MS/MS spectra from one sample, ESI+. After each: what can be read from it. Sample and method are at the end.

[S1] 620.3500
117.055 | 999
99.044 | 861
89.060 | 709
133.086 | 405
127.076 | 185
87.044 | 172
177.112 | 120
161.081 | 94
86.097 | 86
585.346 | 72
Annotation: Low-mass fragments fit 133.086 C6H13O3+, 127.076 C7H11O2+, 117.055 C5H9O3+, 99.044 C5H7O2+, 89.060 C4H9O2+, 87.044 C4H7O2+, 86.097 C5H12N+. Often a marker: 133.086 (polyethylene glycol unit), 89.060 (polyethylene glycol unit); isomers are possible. Retention time: 5.4 min.

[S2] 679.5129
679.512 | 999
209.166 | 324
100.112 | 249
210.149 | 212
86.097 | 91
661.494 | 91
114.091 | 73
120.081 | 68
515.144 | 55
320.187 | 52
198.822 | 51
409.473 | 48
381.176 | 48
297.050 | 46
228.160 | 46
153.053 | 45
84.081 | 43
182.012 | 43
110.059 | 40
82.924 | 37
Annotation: Low-mass fragments fit 120.081 C8H10N+, 114.091 C6H12NO+, 100.112 C6H14N+, 86.097 C5H12N+, 84.081 C5H10N+. Often a marker: 120.081 (phenylalanine immonium), 86.097 (leucine or isoleucine immonium); isomers are possible. Retention time: 5.4 min.

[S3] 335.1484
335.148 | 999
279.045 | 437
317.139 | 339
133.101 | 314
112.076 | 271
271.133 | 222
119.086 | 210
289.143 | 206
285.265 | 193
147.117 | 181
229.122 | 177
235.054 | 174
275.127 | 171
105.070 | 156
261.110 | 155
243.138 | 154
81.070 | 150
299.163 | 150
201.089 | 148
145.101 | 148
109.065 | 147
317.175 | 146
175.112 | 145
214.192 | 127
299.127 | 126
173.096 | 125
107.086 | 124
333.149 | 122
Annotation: Low-mass fragments fit 147.117 C11H15+, 145.101 C11H13+, 133.101 C10H13+, 119.086 C9H11+, 112.076 C6H10NO+, 109.065 C7H9O+, 107.086 C8H11+, 105.070 C8H9+, 81.070 C6H9+. Retention time: 5.6 min.

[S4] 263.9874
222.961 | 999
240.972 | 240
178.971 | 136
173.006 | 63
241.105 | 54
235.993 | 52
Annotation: Reads as inorganic or metal-containing ion. Retention time: 5.6 min.

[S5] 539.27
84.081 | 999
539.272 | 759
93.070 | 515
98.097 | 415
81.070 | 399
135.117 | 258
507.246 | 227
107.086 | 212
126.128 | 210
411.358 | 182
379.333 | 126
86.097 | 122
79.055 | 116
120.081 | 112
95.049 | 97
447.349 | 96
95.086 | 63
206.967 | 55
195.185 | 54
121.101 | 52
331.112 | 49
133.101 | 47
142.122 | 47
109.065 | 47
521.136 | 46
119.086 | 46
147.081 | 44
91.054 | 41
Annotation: Low-mass fragments fit 135.117 C10H15+, 126.128 C8H16N+, 121.101 C9H13+, 120.081 C8H10N+, 107.086 C8H11+, 98.097 C6H12N+, 95.086 C7H11+, 95.049 C6H7O+, 93.070 C7H9+, 86.097 C5H12N+, 84.081 C5H10N+, 81.070 C6H9+, 79.055 C6H7+. Often a marker: 84.081 (lysine or pipecolate immonium); isomers are possible. Retention time: 5.3 min.

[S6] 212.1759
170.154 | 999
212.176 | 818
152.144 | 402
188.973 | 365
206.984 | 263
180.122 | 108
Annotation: Low-mass fragments fit 170.154 C10H20NO+, 152.144 C10H18N+. Retention time: 5.5 min.

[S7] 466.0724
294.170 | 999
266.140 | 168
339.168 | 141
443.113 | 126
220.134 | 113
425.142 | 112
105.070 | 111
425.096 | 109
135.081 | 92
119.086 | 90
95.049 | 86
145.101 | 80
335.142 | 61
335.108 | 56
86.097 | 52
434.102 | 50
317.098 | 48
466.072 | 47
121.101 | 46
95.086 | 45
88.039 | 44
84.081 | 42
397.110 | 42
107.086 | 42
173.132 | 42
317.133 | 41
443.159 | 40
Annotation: Low-mass fragments fit 145.101 C11H13+, 135.081 C9H11O+, 119.086 C9H11+, 105.070 C8H9+, 95.049 C6H7O+, 86.097 C5H12N+. Retention time: 5.4 min.

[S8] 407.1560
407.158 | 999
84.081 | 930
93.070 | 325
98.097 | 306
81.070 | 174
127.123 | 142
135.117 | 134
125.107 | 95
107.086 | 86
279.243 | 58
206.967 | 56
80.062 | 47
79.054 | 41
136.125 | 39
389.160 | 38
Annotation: Low-mass fragments fit 135.117 C10H15+, 127.123 C7H15N2+, 125.107 C7H13N2+, 107.086 C8H11+, 98.097 C6H12N+, 93.070 C7H9+, 84.081 C5H10N+, 81.070 C6H9+. Often a marker: 84.081 (lysine or pipecolate immonium); isomers are possible. Retention time: 5.3 min.

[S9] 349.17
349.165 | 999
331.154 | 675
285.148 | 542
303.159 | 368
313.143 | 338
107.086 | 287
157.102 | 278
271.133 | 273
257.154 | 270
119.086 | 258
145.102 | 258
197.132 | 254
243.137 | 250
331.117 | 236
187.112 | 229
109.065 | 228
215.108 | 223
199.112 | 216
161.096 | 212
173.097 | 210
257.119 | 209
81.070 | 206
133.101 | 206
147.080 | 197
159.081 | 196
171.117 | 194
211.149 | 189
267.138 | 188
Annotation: Low-mass fragments fit 171.117 C13H15+, 157.102 C12H13+, 145.102 C11H13+, 133.101 C10H13+, 119.086 C9H11+, 109.065 C7H9O+, 107.086 C8H11+, 81.070 C6H9+. Retention time: 5.6 min.

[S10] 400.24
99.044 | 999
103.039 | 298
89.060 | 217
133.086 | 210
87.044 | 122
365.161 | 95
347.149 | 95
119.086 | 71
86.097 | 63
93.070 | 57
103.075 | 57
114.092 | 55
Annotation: Low-mass fragments fit 133.086 C6H13O3+, 119.086 C9H11+, 114.092 C6H12NO+, 103.075 C5H11O2+, 103.039 C4H7O3+, 99.044 C5H7O2+, 93.070 C7H9+, 89.060 C4H9O2+, 87.044 C4H7O2+, 86.097 C5H12N+. Often a marker: 133.086 (polyethylene glycol unit), 89.060 (polyethylene glycol unit); isomers are possible. Retention time: 5.3 min.

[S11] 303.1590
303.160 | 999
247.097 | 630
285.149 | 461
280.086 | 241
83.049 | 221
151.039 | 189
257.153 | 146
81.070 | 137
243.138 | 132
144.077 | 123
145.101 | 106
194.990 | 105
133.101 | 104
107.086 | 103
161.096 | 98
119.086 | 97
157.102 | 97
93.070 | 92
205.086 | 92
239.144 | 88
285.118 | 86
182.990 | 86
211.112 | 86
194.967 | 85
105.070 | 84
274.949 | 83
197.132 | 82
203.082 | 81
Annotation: Low-mass fragments fit 157.102 C12H13+, 145.101 C11H13+, 144.077 C5H10N3O2+, 133.101 C10H13+, 119.086 C9H11+, 107.086 C8H11+, 105.070 C8H9+, 93.070 C7H9+, 83.049 C5H7O+, 81.070 C6H9+. Retention time: 5.6 min.

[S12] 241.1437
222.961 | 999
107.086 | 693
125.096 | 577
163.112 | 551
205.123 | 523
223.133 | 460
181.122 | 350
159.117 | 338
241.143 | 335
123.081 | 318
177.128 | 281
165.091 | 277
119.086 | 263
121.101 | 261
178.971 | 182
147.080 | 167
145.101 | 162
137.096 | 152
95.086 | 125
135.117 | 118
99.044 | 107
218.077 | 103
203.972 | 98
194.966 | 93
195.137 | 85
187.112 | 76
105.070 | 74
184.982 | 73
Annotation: Low-mass fragments fit 163.112 C11H15O+, 137.096 C9H13O+, 135.117 C10H15+, 125.096 C8H13O+, 123.081 C8H11O+, 121.101 C9H13+, 119.086 C9H11+, 107.086 C8H11+, 105.070 C8H9+, 99.044 C5H7O2+, 95.086 C7H11+. Retention time: 5.6 min.

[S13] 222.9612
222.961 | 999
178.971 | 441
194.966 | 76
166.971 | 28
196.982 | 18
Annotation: Reads as inorganic or metal-containing ion. Retention time: 5.4 min.

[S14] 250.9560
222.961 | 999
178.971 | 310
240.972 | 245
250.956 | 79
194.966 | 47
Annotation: Reads as inorganic or metal-containing ion. Retention time: 5.7 min.

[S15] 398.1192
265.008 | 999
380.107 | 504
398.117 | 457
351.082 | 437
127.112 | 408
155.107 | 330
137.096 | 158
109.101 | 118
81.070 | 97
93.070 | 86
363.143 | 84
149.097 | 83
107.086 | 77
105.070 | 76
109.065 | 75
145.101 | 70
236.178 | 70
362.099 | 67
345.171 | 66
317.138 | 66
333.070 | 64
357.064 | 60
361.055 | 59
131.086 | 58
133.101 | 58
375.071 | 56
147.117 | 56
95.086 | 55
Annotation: Low-mass fragments fit 155.107 C9H15O2+, 149.097 C10H13O+, 147.117 C11H15+, 145.101 C11H13+, 137.096 C9H13O+, 133.101 C10H13+, 131.086 C10H11+, 127.112 C8H15O+, 109.101 C8H13+, 109.065 C7H9O+, 107.086 C8H11+, 105.070 C8H9+, 95.086 C7H11+, 93.070 C7H9+, 81.070 C6H9+. Retention time: 5.6 min.

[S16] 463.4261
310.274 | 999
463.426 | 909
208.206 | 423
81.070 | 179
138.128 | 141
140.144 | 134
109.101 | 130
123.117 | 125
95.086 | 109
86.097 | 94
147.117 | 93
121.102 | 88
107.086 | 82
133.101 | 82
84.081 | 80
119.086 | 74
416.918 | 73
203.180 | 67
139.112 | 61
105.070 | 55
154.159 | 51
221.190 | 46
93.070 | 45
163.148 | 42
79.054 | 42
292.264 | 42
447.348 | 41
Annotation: Low-mass fragments fit 154.159 C10H20N+, 147.117 C11H15+, 140.144 C9H18N+, 139.112 C9H15O+, 138.128 C9H16N+, 133.101 C10H13+, 123.117 C9H15+, 121.102 C9H13+, 119.086 C9H11+, 109.101 C8H13+, 107.086 C8H11+, 105.070 C8H9+, 95.086 C7H11+, 86.097 C5H12N+, 84.081 C5H10N+, 81.070 C6H9+. Retention time: 5.7 min.

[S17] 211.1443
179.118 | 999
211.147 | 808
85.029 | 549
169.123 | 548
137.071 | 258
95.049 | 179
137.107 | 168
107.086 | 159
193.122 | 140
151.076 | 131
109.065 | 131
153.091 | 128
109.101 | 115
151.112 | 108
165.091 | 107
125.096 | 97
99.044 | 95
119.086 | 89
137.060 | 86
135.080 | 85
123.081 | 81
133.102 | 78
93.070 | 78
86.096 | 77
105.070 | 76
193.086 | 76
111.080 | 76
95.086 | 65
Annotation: Low-mass fragments fit 169.123 C10H17O2+, 151.112 C10H15O+, 137.107 C8H13N2+, 137.071 C7H9N2O+, 135.080 C9H11O+, 133.102 C10H13+, 125.096 C8H13O+, 123.081 C8H11O+, 119.086 C9H11+, 111.080 C7H11O+, 109.101 C8H13+, 109.065 C7H9O+, 107.086 C8H11+, 105.070 C8H9+, 99.044 C5H7O2+, 95.086 C7H11+, 95.049 C6H7O+, 93.070 C7H9+, 86.096 C5H12N+, 85.029 C4H5O2+. Retention time: 5.5 min.

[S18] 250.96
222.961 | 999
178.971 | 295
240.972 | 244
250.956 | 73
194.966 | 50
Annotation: Reads as inorganic or metal-containing ion. Retention time: 5.3 min.

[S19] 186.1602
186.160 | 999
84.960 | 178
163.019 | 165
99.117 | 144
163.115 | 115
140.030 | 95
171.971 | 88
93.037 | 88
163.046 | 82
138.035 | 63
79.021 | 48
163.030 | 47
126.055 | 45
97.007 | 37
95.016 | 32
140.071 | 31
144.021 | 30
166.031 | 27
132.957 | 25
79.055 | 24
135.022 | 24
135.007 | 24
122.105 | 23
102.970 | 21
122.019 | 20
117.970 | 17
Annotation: Low-mass fragments fit 99.117 C7H15+. Retention time: 5.5 min.

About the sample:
Organism listed for the study: Pseudonitzschia
Instrument: Q-Exactive
Sample metadata: setting: coastal seawater site; extract: unfiltered; material: coastal seawater dissolved organic matter
Title: Pseudonitzschia Metabolomes
Repository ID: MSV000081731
